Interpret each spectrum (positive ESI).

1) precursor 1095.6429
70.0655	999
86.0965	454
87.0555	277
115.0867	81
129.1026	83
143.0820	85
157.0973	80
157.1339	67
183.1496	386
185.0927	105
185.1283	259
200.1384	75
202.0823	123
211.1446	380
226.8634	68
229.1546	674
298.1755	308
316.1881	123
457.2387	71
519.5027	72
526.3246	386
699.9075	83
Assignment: By mass alone: 157.1339 C8H17N2O+, 157.0973 C7H13N2O2+, 143.0820 C6H11N2O2+, 129.1026 C6H13N2O+, 115.0867 C5H11N2O+, 87.0555 C3H7N2O+, 86.0965 C5H12N+, 70.0655 C4H8N+. Eluted at 209 s.

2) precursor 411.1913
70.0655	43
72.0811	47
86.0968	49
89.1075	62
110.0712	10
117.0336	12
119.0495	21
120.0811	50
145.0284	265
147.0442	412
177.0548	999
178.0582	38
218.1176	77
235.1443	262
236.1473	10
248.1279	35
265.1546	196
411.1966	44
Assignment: Likely COc1cc(C=CC(=O)NCCCCNC(=O)C=Cc2ccc(O)cc2)ccc1O (C23H26N2O5, [M+H]+). Likely class: Cinnamic acids and derivatives. Estimated probability 0.73. Eluted at 210 s.
Annotated peaks: m/z 70.0655 C4H8N+ | m/z 72.0811 C4H10N+ | m/z 86.0968 C5H12N+ | m/z 89.1075 C4H13N2+ | m/z 120.0811 C8H10N+ | m/z 145.0284 C9H5O2+ | m/z 147.0442 C9H7O2+ coumaroyl acylium | m/z 177.0548 C10H9O3+ feruloyl acylium | m/z 218.1176 C13H16NO2+ from *CCCCNC(=O)C=Cc1ccc(O)cc1 | m/z 235.1443 C13H19N2O2+ from *NCCCCNC(=O)C=Cc1ccc(O)cc1 | m/z 265.1546 C14H21N2O3+ | m/z 411.1966 C23H27N2O5+ precursor
Possible structures for C23H26N2O5 [M+H]+ (probability): 73% COc1cc(C=CC(=O)NCCCCNC(=O)C=Cc2ccc(O)cc2)ccc1O | 4% Coumaroyl feruloylputrescine, COc1cc(C=CC(=O)N(CCCCN)C(=O)C=Cc2ccc(O)cc2)ccc1O | 23% not listed

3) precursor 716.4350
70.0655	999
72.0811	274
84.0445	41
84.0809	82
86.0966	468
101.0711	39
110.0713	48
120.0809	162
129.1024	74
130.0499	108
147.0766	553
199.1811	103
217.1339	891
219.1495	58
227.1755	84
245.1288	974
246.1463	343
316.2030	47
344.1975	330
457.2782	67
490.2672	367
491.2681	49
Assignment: Ion C36H58N7O8+, likely [M+H]+ of C36H57N7O8; structure open. Likely class: Polypeptides. Estimated probability 0.89. Eluted at 210 s.
Annotated peaks: m/z 70.0655 C4H8N+ | m/z 72.0811 C4H10N+ | m/z 84.0445 C4H6NO+ | m/z 84.0809 C5H10N+ | m/z 86.0966 C5H12N+ | m/z 110.0713 C5H8N3+ | m/z 120.0809 C8H10N+ | m/z 129.1024 C6H13N2O+ | m/z 130.0499 C5H8NO3+ | m/z 147.0766 C5H11N2O3+ | m/z 199.1811 C11H23N2O+ | m/z 217.1339 C13H17N2O+ | m/z 219.1495 C13H19N2O+ | m/z 227.1755 C12H23N2O2+ | m/z 245.1288 C14H17N2O2+ | m/z 246.1463 C11H16N7+ | m/z 316.2030 C18H26N3O2+ | m/z 344.1975 C19H26N3O3+ | m/z 457.2782 C20H37N6O6+ | m/z 490.2672 C24H36N5O6+

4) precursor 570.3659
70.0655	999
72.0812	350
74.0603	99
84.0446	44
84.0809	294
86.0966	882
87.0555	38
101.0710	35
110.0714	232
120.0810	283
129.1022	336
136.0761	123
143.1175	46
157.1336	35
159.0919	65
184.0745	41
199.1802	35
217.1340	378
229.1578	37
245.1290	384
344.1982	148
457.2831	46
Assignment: By mass alone: 159.0919 C10H11N2+, 136.0761 C8H10NO+, 129.1022 C6H13N2O+, 120.0810 C8H10N+, 110.0714 C5H8N3+, 86.0966 C5H12N+, 84.0809 C5H10N+, 74.0603 C3H8NO+, 72.0812 C4H10N+, 70.0655 C4H8N+. Eluted at 211 s.

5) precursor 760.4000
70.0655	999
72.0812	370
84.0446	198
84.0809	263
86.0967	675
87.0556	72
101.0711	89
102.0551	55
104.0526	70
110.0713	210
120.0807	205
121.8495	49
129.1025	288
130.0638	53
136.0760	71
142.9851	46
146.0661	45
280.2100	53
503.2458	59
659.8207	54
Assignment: By mass alone: 136.0760 C8H10NO+, 129.1025 C6H13N2O+, 120.0807 C8H10N+, 110.0713 C5H8N3+, 102.0551 C4H8NO2+, 101.0711 C4H9N2O+, 87.0556 C3H7N2O+, 86.0967 C5H12N+, 84.0809 C5H10N+, 84.0446 C4H6NO+, 72.0812 C4H10N+, 70.0655 C4H8N+. Eluted at 211 s.

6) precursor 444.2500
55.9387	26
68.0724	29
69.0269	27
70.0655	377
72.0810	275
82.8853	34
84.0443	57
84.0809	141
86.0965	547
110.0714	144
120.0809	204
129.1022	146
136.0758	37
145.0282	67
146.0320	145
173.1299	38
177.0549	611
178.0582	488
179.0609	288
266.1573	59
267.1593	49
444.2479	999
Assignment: Tentative composition C24H34N3O5+. This ion alone may not settle the call. Estimated probability 0.60. Eluted at 213 s.
Annotated peaks: m/z 70.0655 C4H8N+ | m/z 72.0810 C4H10N+ | m/z 84.0443 C4H6NO+ | m/z 84.0809 C5H10N+ | m/z 86.0965 C5H12N+ | m/z 110.0714 C5H8N3+ | m/z 120.0809 C8H10N+ | m/z 129.1022 C6H13N2O+ | m/z 136.0758 C8H10NO+ | m/z 145.0282 C9H5O2+ | m/z 177.0549 C10H9O3+ | m/z 179.0609 C12H7N2+ | m/z 267.1593 C15H23O4+ | m/z 444.2479 C24H34N3O5+ precursor

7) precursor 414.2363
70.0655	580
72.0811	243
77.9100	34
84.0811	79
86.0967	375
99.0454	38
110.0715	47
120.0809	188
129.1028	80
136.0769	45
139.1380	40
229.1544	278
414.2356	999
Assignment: Tentative composition C18H32N5O6+. Possibly formed in the source. Estimated probability 0.88. Eluted at 214 s.
Annotated peaks: m/z 70.0655 C4H8N+ | m/z 72.0811 C4H10N+ | m/z 84.0811 C5H10N+ | m/z 86.0967 C5H12N+ | m/z 110.0715 C5H8N3+ | m/z 120.0809 C8H10N+ | m/z 129.1028 C6H13N2O+ | m/z 229.1544 C11H21N2O3+ | m/z 414.2356 C18H32N5O6+ precursor

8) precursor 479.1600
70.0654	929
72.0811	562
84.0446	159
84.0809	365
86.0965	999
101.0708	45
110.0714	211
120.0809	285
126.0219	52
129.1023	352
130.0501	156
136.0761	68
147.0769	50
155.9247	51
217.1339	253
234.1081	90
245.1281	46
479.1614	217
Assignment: Tentative formulas, best first: C21H27N4O7S+ 0.24. By mass alone: 147.0769 C5H11N2O3+, 136.0761 C8H10NO+, 130.0501 C5H8NO3+, 129.1023 C6H13N2O+, 120.0809 C8H10N+, 110.0714 C5H8N3+, 86.0965 C5H12N+, 84.0809 C5H10N+, 84.0446 C4H6NO+, 72.0811 C4H10N+, 70.0654 C4H8N+. Eluted at 214 s.

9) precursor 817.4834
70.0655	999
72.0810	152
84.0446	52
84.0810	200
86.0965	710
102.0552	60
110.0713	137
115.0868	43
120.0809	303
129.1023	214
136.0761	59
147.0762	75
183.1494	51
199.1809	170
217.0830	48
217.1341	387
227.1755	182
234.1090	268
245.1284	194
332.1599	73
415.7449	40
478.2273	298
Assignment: Tentative composition C40H65N8O10+. Estimated probability 0.66. Eluted at 216 s.
Annotated peaks: m/z 70.0655 C4H8N+ | m/z 72.0810 C4H10N+ | m/z 84.0446 C4H6NO+ | m/z 84.0810 C5H10N+ | m/z 86.0965 C5H12N+ | m/z 102.0552 C4H8NO2+ | m/z 110.0713 C5H8N3+ | m/z 115.0868 C5H11N2O+ | m/z 120.0809 C8H10N+ | m/z 129.1023 C6H13N2O+ | m/z 136.0761 C8H10NO+ | m/z 147.0762 C5H11N2O3+ | m/z 183.1494 C10H19N2O+ | m/z 199.1809 C11H23N2O+ | m/z 217.1341 C13H17N2O+ | m/z 227.1755 C12H23N2O2+ | m/z 234.1090 C8H16N3O5+ | m/z 245.1284 C14H17N2O2+ | m/z 478.2273 C17H32N7O9+

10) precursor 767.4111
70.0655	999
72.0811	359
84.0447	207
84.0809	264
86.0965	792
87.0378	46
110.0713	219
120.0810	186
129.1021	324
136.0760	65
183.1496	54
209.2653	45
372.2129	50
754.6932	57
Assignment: By mass alone: 136.0760 C8H10NO+, 129.1021 C6H13N2O+, 120.0810 C8H10N+, 110.0713 C5H8N3+, 86.0965 C5H12N+, 84.0809 C5H10N+, 84.0447 C4H6NO+, 72.0811 C4H10N+, 70.0655 C4H8N+. Eluted at 218 s.

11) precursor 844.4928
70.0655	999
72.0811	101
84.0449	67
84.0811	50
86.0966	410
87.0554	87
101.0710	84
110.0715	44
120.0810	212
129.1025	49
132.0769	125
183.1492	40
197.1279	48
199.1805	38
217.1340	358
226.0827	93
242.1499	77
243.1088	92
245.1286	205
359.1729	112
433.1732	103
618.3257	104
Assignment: Tentative composition C41H66N9O10+. Estimated probability 0.52. Eluted at 218 s.
Annotated peaks: m/z 70.0655 C4H8N+ | m/z 72.0811 C4H10N+ | m/z 84.0449 C4H6NO+ | m/z 84.0811 C5H10N+ | m/z 86.0966 C5H12N+ | m/z 87.0554 C3H7N2O+ | m/z 101.0710 C4H9N2O+ | m/z 110.0715 C5H8N3+ | m/z 120.0810 C8H10N+ | m/z 129.1025 C6H13N2O+ | m/z 132.0769 C4H10N3O2+ | m/z 183.1492 C10H19N2O+ | m/z 197.1279 C10H17N2O2+ | m/z 217.1340 C13H17N2O+ | m/z 226.0827 C9H12N3O4+ | m/z 242.1499 C11H20N3O3+ | m/z 243.1088 C9H15N4O4+ | m/z 245.1286 C14H17N2O2+

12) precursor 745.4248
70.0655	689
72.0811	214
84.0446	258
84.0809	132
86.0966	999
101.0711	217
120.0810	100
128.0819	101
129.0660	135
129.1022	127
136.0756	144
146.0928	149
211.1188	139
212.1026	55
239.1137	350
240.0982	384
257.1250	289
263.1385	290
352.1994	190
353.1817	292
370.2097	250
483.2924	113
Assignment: Ion C36H57N8O9+, likely [M+H]+ of C36H56N8O9; structure open. Estimated probability 0.81. Eluted at 218 s.
Annotated peaks: m/z 70.0655 C4H8N+ | m/z 72.0811 C4H10N+ | m/z 84.0446 C4H6NO+ | m/z 84.0809 C5H10N+ | m/z 86.0966 C5H12N+ | m/z 101.0711 C4H9N2O+ | m/z 120.0810 C8H10N+ | m/z 128.0819 C5H10N3O+ | m/z 129.0660 C5H9N2O2+ | m/z 129.1022 C6H13N2O+ | m/z 136.0756 C8H10NO+ | m/z 146.0928 C5H12N3O2+ | m/z 212.1026 C9H14N3O3+ | m/z 240.0982 C10H14N3O4+ | m/z 257.1250 C10H17N4O4+ | m/z 263.1385 C14H19N2O3+ | m/z 352.1994 C16H26N5O4+ | m/z 370.2097 C16H28N5O5+ | m/z 483.2924 C22H39N6O6+

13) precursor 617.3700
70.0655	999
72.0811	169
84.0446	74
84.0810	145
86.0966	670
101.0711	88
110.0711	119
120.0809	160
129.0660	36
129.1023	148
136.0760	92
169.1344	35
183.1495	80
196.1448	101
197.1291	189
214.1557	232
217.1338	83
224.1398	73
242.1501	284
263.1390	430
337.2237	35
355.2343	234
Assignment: Tentative formulas, best first: C36H49N4O5+ 0.10. By mass alone: 136.0760 C8H10NO+, 129.1023 C6H13N2O+, 120.0809 C8H10N+, 110.0711 C5H8N3+, 101.0711 C4H9N2O+, 86.0966 C5H12N+, 84.0810 C5H10N+, 84.0446 C4H6NO+, 72.0811 C4H10N+, 70.0655 C4H8N+. Eluted at 220 s.

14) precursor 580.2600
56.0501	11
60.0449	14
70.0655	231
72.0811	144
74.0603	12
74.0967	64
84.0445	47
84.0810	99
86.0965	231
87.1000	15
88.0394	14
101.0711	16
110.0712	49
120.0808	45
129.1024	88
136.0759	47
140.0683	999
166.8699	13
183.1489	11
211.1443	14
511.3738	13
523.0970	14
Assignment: By mass alone: 129.1024 C6H13N2O+, 86.0965 C5H12N+, 84.0810 C5H10N+, 74.0967 C4H12N+, 72.0811 C4H10N+, 70.0655 C4H8N+. Eluted at 221 s.

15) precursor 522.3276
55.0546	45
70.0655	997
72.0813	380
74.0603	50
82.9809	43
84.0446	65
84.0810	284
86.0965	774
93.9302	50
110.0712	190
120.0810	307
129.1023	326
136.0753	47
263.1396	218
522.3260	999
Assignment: By mass alone: 129.1023 C6H13N2O+, 120.0810 C8H10N+, 110.0712 C5H8N3+, 86.0965 C5H12N+, 84.0810 C5H10N+, 84.0446 C4H6NO+, 74.0603 C3H8NO+, 72.0813 C4H10N+, 70.0655 C4H8N+. Eluted at 223 s.

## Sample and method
Organism: Mus musculus
Acquired on: Q Exactive
Material: stomach
Extract: methanol-water (1:1)
Method: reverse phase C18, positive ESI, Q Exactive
Study: ABX 3D Mouse Plates 1-16
Keywords: 3DMouse
Accession: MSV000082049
